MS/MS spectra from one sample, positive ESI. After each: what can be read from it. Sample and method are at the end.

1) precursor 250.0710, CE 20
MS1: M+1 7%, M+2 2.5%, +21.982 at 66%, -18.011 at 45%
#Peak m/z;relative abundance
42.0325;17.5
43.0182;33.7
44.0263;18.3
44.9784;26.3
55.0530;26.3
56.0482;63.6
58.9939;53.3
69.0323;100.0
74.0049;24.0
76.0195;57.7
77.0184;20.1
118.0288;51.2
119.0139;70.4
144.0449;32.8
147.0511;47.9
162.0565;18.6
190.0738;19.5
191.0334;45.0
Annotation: Precursor loses C5H8O4 to 118.0288. Fragments with one fitting formula: 56.0482 C3H6N+, 55.0530 C4H7+, 43.0182 C2H3O+, 42.0325 C2H4N+. Tentative formulas, best first: C9H16NO5S+ 0.12. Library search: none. RT = 6.4 min

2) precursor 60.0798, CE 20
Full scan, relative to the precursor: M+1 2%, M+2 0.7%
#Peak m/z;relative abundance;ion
44.0492;100.0;C2H6N+
51.8078;18.4;
57.8873;18.4;
Annotation: The ion is C3H10N+. This scan alone may not settle the call. (p = 0.98). RT = 6.4 min.
Ranked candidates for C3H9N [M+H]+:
- 14% Trimethylamine, CN(C)C
- 13% Isopropylamine, CC(C)N
- 7% Ethylmethylamine, CCNC
- 4% Propylamine, CCCN
- 62% something else

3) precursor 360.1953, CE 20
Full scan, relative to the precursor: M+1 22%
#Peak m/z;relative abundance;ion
43.0172;31.5;C2H3O+
60.0798;28.9;C3H10N+
72.0804;11.9;C4H10N+
79.0532;22.8;C6H7+
98.0662;12.6;
123.0401;12.4;
137.0603;12.9;C8H9O2+
139.0726;34.7;
164.1056;11.9;C10H14NO+
181.0849;13.6;C10H13O3+
182.1158;17.0;C10H16NO2+
184.0939;18.4;C9H14NO3+
185.0786;100.0;C9H13O4+
239.0856;29.6;
244.0281;15.5;
265.1013;38.1;
323.1374;13.4;
360.1954;88.1;
Annotation: Tentative composition C17H30NO7+. This scan alone may not settle the call. (p = 0.73). RT = 6.3 min

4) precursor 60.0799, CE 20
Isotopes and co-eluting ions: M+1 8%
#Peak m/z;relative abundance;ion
43.0280;34.4;
44.0487;100.0;C2H6N+
45.0997;7.0;
49.2087;7.0;
55.1556;7.0;
56.9512;7.0;
60.0797;33.6;precursor
Annotation: Tentative composition C3H10N+. (p = 0.60). RT = 6.4 min.
Ranked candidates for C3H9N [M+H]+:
- 30% Isopropylamine, CC(C)N
- 6% Trimethylamine, CN(C)C
- 4% Ethylmethylamine, CCNC
- 60% something else

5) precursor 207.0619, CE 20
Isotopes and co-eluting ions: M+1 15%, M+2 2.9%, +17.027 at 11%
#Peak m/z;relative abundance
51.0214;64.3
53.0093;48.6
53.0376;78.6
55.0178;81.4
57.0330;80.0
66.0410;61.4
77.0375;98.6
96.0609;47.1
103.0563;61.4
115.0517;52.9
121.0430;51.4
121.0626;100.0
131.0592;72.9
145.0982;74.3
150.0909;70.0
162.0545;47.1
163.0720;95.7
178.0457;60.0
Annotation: Tentative composition C11H11O4+. This scan alone may not settle the call. Much of the strong signal is not assigned to this ion. RT = 6.4 min

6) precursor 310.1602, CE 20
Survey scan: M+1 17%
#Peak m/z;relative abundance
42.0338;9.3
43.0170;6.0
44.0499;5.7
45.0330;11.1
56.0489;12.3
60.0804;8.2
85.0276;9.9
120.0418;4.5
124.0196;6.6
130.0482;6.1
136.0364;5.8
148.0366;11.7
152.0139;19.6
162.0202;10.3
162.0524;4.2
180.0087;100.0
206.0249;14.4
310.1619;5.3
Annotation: Fragments with one fitting formula: 60.0804 C3H10N+, 56.0489 C3H6N+, 45.0330 C2H5O+, 44.0499 C2H6N+, 43.0170 C2H3O+, 42.0338 C2H4N+. No formula scored well. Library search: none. RT = 6.4 min

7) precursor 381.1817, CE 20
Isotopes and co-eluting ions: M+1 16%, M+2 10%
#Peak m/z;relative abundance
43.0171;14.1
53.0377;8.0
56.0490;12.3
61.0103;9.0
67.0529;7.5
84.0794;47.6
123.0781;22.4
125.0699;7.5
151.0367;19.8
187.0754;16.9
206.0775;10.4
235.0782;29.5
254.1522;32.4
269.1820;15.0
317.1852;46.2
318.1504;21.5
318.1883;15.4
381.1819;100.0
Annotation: Fragments with one fitting formula: 84.0794 C5H10N+, 56.0490 C3H6N+, 43.0171 C2H3O+. Tentative formulas, best first: C19H29N2O4S+ 0.27. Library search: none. RT = 6.3 min

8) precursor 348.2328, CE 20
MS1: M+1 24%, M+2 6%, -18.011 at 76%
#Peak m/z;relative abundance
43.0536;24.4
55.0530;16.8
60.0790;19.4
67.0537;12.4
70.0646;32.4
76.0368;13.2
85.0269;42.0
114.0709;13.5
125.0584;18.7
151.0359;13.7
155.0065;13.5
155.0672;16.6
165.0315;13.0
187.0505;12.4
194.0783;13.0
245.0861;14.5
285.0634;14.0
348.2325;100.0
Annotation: Fragments with one fitting formula: 70.0646 C4H8N+, 60.0790 C3H10N+, 55.0530 C4H7+, 43.0536 C3H7+. No formula scored well. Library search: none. RT = 6.4 min

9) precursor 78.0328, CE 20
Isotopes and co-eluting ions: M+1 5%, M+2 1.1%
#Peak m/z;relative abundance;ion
43.0546;5.3;
49.0063;3.3;
50.0147;71.6;
51.0224;100.0;C4H3+
52.0176;5.6;C3H2N+
52.0260;7.5;
53.0011;3.8;
Annotation: Tentative composition C5H4N+. (p = 0.77). RT = 6.4 min

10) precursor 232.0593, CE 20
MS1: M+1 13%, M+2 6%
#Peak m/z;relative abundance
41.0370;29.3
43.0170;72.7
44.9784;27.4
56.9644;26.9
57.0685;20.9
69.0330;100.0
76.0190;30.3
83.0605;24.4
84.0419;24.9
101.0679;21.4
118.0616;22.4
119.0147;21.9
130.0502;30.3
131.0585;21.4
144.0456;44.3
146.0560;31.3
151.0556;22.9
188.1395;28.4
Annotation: Fragments with one fitting formula: 83.0605 C4H7N2+, 57.0685 C4H9+, 43.0170 C2H3O+, 41.0370 C3H5+. No formula scored well. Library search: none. RT = 6.3 min

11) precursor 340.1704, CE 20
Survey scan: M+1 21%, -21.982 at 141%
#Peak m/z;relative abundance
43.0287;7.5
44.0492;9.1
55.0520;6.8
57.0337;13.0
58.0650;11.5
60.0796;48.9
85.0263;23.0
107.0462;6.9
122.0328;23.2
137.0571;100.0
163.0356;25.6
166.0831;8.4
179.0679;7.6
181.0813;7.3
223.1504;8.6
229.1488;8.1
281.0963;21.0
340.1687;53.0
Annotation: Precursor loses C3H9N to 281.0963. Fragments with one fitting formula: 60.0796 C3H10N+, 58.0650 C3H8N+, 57.0337 C3H5O+, 44.0492 C2H6N+. No formula scored well. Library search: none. RT = 6.4 min

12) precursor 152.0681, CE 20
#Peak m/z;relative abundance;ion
43.0166;59.3;C2H3O+
45.0544;9.9;
50.0170;33.0;
51.9538;9.9;
53.0377;42.8;C4H5+
55.0181;65.9;C3H3O+
65.0381;100.0;C5H5+
65.0476;54.9;
67.0530;45.0;C5H7+
87.9671;9.9;
116.9439;9.9;
Annotation: Tentative composition C8H10NO2+. (p = 0.66). RT = 6.4 min

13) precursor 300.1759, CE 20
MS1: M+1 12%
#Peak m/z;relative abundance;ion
41.0383;93.9;C3H5+
43.0170;55.2;C2H3O+
45.0328;11.8;C2H5O+
56.9633;12.4;
57.0324;31.7;C3H5O+
58.0649;17.1;C3H8N+
60.0795;65.7;C3H10N+
69.0689;45.3;C5H9+
79.0533;11.6;C6H7+
85.0281;19.8;C4H5O2+
97.0648;14.0;C6H9O+
129.0535;12.1;C6H9O3+
139.0724;16.9;
174.1221;11.3;
209.9518;11.6;
232.1151;16.1;C10H18NO5+
254.9886;14.6;
300.1756;100.0;precursor
Annotation: The ion is C15H26NO5+. This scan alone may not settle the call. (p = 0.92). RT = 6.4 min

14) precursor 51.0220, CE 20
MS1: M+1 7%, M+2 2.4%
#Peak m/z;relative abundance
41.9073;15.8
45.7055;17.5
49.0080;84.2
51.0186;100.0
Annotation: The ion is C4H3+. Possibly formed in the source. RT = 6.4 min

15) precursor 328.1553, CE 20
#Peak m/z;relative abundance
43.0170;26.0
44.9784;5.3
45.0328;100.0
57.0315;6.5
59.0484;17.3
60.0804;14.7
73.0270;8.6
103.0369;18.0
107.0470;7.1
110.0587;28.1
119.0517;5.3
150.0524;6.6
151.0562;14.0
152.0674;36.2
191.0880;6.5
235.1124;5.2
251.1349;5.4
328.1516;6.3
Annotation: Fragments with one fitting formula: 103.0369 C4H7O3+, 73.0270 C3H5O2+, 60.0804 C3H10N+, 59.0484 C3H7O+, 57.0315 C3H5O+, 45.0328 C2H5O+, 43.0170 C2H3O+. No formula scored well. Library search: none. The spectrum may be mixed. RT = 6.4 min

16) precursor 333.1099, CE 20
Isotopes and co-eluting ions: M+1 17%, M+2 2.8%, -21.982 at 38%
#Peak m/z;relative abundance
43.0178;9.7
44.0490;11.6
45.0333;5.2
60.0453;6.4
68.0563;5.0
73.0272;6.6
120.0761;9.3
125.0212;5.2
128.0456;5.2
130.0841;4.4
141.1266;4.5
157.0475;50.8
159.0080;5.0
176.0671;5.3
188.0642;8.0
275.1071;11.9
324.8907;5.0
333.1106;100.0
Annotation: Fragments with one fitting formula: 73.0272 C3H5O2+, 60.0453 C2H6NO+, 45.0333 C2H5O+, 44.0490 C2H6N+, 43.0178 C2H3O+. No formula scored well. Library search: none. RT = 6.4 min

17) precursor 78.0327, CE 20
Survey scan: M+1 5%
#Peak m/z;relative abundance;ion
50.0141;54.2;
51.0223;100.0;C4H3+
52.0173;13.8;
78.0339;4.6;precursor
Annotation: Tentative composition C5H4N+. (p = 0.77). RT = 6.4 min

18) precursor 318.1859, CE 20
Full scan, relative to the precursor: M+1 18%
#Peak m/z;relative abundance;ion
43.0172;6.4;C2H3O+
55.0175;4.1;C3H3O+
55.0534;36.1;C4H7+
57.0329;9.9;C3H5O+
60.0800;81.6;C3H10N+
69.0693;6.7;C5H9+
70.0652;7.3;C4H8N+
72.0791;9.9;C4H10N+
83.0831;8.8;
85.0270;33.6;C4H5O2+
111.0786;7.8;C7H11O+
139.0730;18.8;C8H11O2+
157.0835;46.4;C8H13O3+
175.0944;7.5;C8H15O4+
213.1084;5.3;
241.1039;12.4;C12H17O5+
259.1132;12.0;C12H19O6+
318.1857;100.0;precursor
Annotation: Probably CAR 8:1;O2, C15H27NO6, as [M+H]+. (p = 0.84). RT = 6.3 min

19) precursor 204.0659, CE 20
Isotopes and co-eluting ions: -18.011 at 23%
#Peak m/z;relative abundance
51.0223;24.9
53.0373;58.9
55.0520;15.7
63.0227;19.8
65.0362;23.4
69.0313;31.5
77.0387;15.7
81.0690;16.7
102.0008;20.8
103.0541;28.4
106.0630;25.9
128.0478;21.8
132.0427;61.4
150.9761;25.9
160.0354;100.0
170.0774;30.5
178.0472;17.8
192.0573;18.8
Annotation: Precursor loses H2S to 170.0774. Fragments with one fitting formula: 55.0520 C4H7+. No formula scored well. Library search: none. RT = 6.4 min

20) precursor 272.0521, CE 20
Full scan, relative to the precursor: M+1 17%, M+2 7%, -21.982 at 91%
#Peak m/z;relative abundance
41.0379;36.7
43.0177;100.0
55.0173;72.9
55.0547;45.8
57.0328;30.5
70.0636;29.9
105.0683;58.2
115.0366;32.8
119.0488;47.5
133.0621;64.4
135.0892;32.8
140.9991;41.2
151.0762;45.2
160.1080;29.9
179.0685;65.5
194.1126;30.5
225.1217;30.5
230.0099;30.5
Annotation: Fragments with one fitting formula: 70.0636 C4H8N+, 57.0328 C3H5O+, 55.0547 C4H7+, 55.0173 C3H3O+, 43.0177 C2H3O+, 41.0379 C3H5+. Tentative formulas, best first: C9H15NNaO5S+ 0.11. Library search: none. RT = 6.3 min

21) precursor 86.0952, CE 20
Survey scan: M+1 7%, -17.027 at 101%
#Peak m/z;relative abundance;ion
41.0388;68.0;C3H5+
44.0504;92.0;C2H6N+
53.0379;42.0;
69.0680;66.0;C5H9+
86.0963;100.0;precursor
Annotation: Ion C5H12N+, likely [M+H]+ of C5H11N; structure open. (p = 0.83). RT = 6.3 min.
Ranked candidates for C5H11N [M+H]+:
- 16% Piperidine, C1CCNCC1
- 8% 2-Methylpyrrolidine, CC1CCCN1
- 76% something else

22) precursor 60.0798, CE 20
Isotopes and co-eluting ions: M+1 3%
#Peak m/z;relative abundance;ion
41.7122;3.1;
44.0485;100.0;C2H6N+
45.0562;14.6;
45.4981;5.6;
48.0164;3.1;
55.1346;3.1;
60.0804;18.1;precursor
Annotation: The ion is C3H10N+. (p = 0.99). RT = 6.4 min.
Ranked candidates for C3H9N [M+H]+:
- 9% Trimethylamine, CN(C)C
- 9% Isopropylamine, CC(C)N
- 8% Ethylmethylamine, CCNC
- 5% Propylamine, CCCN
- 69% something else

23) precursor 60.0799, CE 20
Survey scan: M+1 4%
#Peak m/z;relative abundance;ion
43.2943;13.4;
44.0475;100.0;C2H6N+
49.5334;13.4;
51.8179;13.4;
55.4642;13.4;
57.2791;13.4;
Annotation: The ion is C3H10N+. This scan alone may not settle the call. (p = 0.98). RT = 6.4 min.
Ranked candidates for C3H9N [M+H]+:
- 14% Trimethylamine, CN(C)C
- 13% Isopropylamine, CC(C)N
- 7% Ethylmethylamine, CCNC
- 4% Propylamine, CCCN
- 62% something else

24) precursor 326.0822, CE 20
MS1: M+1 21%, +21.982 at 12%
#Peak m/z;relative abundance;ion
43.0170;14.1;C2H3O+
44.0489;9.1;C2H6N+
45.0329;35.5;C2H5O+
53.0186;5.0;
57.0323;14.7;C3H5O+
68.9967;6.0;C3HO2+
71.0122;9.9;C3H3O2+
73.0279;12.6;C3H5O2+
85.0279;10.1;C4H5O2+
103.0353;9.3;
110.0574;23.9;
122.0578;11.1;C7H8NO+
130.0488;5.1;C5H8NO3+
136.0745;7.5;C8H10NO+
141.0155;12.3;
147.0764;9.1;
150.0525;100.0;C8H8NO2+
151.0732;7.8;C9H11O2+
Annotation: Tentative composition C14H16NO8+. This scan alone may not settle the call. (p = 0.85). RT = 6.4 min

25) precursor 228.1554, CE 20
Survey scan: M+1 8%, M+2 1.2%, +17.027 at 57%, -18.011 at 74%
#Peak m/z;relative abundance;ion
41.0413;34.3;
42.0334;33.7;C2H4N+
52.0320;30.9;
55.0544;69.7;C4H7+
56.0485;87.1;C3H6N+
56.0547;39.9;
58.0285;43.8;C2H4NO+
58.0655;33.2;C3H8N+
67.0538;33.7;C5H7+
70.0647;100.0;C4H8N+
72.0439;57.3;C3H6NO+
80.0476;37.6;C5H6N+
85.0410;30.9;
94.0638;46.1;C6H8N+
95.0835;48.9;C7H11+
150.0523;59.0;
152.0405;54.0;
210.1475;68.6;C12H20NO2+
Annotation: Tentative composition C12H22NO3+. This scan alone may not settle the call. (p = 0.81). RT = 6.4 min

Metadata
Organism or sample type: Homo sapiens
Mass spectrometer: Bruker TIMS tof MS
Preparation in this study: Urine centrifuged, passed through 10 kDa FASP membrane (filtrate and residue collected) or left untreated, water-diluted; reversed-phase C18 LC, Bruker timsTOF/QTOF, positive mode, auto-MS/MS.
Run details: material: urine; extract: untreated raw urine; sample source: Urine; chromatography: Reversed phase; Bruker Intensity Solo 1.8 C18-2 (2.1 × 100 mm 1.8 μm 90 Å)
Data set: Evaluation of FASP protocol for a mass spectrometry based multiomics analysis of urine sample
